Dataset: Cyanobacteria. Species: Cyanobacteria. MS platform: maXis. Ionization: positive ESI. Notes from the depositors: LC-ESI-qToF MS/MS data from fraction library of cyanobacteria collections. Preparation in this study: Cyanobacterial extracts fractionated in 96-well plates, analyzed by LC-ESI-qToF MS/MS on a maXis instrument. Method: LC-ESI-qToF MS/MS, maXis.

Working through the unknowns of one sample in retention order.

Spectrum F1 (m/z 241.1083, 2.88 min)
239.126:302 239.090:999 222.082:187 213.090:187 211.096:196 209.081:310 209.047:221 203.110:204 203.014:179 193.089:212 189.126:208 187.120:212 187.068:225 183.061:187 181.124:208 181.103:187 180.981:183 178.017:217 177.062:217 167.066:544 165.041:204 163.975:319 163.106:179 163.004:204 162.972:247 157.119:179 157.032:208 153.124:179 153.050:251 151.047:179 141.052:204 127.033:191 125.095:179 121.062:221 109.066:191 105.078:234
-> Best ion formula, uncertain: C12H17O5+. This ion alone may not settle the call.

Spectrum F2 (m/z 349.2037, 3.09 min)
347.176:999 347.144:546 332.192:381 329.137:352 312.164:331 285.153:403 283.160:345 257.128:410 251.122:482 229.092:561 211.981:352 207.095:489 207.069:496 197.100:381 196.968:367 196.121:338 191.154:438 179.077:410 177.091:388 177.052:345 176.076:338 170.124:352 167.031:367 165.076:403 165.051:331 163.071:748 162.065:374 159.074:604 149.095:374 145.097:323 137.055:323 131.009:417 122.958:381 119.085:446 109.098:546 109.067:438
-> Best ion formula, uncertain: C20H29O5+. This scan alone may not settle the call. Much of the strong signal is not assigned to this ion.

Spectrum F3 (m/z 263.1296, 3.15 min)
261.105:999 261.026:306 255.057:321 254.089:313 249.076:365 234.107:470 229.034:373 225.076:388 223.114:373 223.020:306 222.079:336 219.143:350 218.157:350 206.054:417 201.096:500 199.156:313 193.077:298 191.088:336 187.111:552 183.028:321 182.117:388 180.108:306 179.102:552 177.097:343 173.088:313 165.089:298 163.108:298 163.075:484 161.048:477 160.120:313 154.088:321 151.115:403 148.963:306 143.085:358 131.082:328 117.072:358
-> Best ion formula, uncertain: C15H19O4+. This scan alone may not settle the call.

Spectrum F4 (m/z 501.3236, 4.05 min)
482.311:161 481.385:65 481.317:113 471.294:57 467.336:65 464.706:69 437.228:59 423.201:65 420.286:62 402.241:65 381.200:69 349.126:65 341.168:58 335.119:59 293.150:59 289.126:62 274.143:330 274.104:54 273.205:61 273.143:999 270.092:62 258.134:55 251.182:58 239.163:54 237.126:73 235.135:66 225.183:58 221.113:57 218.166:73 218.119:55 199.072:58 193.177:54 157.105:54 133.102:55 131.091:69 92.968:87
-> Best ion formula, uncertain: C30H45O6+. This scan alone may not settle the call. Much of the strong signal is not assigned to this ion.

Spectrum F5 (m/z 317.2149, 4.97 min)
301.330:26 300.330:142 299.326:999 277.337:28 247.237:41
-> Best ion formula, uncertain: C20H29O3+. This scan alone may not settle the call.

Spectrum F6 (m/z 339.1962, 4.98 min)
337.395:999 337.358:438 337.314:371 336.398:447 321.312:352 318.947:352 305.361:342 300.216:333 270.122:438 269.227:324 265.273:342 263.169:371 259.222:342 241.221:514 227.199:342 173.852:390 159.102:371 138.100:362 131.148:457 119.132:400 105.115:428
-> Best ion formula, uncertain: C20H28NaO3+. This ion alone may not settle the call.

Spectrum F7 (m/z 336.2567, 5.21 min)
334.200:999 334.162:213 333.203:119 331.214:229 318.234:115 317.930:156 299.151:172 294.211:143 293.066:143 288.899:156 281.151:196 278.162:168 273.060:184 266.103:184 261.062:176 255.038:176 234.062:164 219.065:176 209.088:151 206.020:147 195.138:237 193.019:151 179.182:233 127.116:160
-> Best ion formula, uncertain: C20H34NO3+. This scan alone may not settle the call.

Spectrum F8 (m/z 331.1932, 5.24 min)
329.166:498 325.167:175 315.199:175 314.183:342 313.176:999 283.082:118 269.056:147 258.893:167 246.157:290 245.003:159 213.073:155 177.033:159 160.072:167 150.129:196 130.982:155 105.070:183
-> Best ion formula, uncertain: C20H27O4+. This scan alone may not settle the call.

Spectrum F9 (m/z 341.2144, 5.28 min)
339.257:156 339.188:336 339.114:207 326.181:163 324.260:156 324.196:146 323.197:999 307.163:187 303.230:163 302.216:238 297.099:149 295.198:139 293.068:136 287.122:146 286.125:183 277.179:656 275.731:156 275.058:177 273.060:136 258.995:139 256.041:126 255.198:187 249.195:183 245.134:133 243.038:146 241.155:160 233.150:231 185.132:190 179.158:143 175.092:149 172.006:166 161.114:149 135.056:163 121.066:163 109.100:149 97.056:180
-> Best ion formula, uncertain: C22H29O3+. This scan alone may not settle the call.

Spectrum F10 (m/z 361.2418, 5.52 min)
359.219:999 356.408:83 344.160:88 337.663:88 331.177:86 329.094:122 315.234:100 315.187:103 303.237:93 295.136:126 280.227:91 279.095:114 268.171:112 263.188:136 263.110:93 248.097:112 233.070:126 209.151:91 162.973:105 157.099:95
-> Best ion formula, uncertain: C22H33O4+. This scan alone may not settle the call.

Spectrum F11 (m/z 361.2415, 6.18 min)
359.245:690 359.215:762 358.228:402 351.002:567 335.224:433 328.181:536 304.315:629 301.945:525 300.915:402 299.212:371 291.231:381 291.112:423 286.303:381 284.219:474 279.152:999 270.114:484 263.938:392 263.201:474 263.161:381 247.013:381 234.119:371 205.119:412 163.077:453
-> Best ion formula, uncertain: C22H33O4+. This scan alone may not settle the call.

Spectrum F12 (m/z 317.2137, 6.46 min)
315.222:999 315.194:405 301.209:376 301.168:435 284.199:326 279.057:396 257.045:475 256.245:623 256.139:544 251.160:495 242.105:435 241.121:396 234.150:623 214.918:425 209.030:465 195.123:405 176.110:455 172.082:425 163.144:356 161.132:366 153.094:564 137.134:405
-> Best ion formula, uncertain: C20H29O3+. This scan alone may not settle the call.

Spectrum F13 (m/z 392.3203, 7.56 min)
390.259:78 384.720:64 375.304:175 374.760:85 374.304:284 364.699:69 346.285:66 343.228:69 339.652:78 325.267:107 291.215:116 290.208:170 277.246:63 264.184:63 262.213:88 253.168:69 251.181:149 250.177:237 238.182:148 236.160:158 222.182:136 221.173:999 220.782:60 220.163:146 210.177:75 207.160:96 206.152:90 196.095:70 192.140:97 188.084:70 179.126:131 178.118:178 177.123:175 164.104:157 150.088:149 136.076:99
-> Best ion formula, uncertain: C24H42NO3+. This scan alone may not settle the call.

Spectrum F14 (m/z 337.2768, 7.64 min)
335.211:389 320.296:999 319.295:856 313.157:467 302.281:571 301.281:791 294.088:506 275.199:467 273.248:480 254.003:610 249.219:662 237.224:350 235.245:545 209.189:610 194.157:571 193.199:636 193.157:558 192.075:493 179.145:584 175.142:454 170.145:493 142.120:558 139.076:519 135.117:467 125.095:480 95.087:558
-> Best ion formula, uncertain: C21H37O3+. This scan alone may not settle the call.

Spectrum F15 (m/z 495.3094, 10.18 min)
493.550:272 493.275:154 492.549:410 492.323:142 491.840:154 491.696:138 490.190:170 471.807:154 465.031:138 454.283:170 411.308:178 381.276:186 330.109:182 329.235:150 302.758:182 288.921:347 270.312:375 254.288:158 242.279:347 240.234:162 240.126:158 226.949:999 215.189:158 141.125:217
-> Best ion formula, uncertain: C29H44NaO5+. This ion alone may not settle the call.
